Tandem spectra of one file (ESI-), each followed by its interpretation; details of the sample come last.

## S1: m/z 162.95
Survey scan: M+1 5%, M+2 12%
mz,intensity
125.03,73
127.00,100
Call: Likely inorganic or metal-containing ion. This scan alone may not settle the call. (p = 0.78). tR 47.8 min. Energy setting: 35.

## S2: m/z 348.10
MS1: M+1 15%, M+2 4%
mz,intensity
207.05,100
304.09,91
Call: [M-H]- of C16H19N3O4S; a weak lead is Ampicillin, CC1(C)SC2C(NC(=O)C(N)c3ccccc3)C(=O)N2C1C(=O)O or something close to it. This scan alone may not settle the call. (p = 0.56). tR 47.9 min. Energy setting: 35.
Candidates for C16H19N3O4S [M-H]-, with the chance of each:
- Ampicillin, CC1(C)SC2C(NC(=O)C(N)c3ccccc3)C(=O)N2C1C(=O)O (56%)
- CC1(C)SC2CN(NC(=O)Cc3ccccc3)C(=O)N2C1C(=O)O (3%)
- CC1(C(=O)O)CSC2C(NC(=O)C(N)c3ccccc3)C(=O)N2C1 (3%)
- other (38%)

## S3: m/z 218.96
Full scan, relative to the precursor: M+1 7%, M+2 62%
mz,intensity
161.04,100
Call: Ion formula C8H5Cl2O3-; adduct and structure open. This scan alone may not settle the call. tR 47.9 min. Energy setting: 35.

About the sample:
Listed for the study as a whole: Jatropha curcas, blank sample
Acquired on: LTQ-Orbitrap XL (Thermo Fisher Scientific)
Run details: dev stage: stage 1 (female flower-buds); tissue: fruit; organism: Jatropha curcas; isolate: KDRI2022_SE15_JC0001
Project: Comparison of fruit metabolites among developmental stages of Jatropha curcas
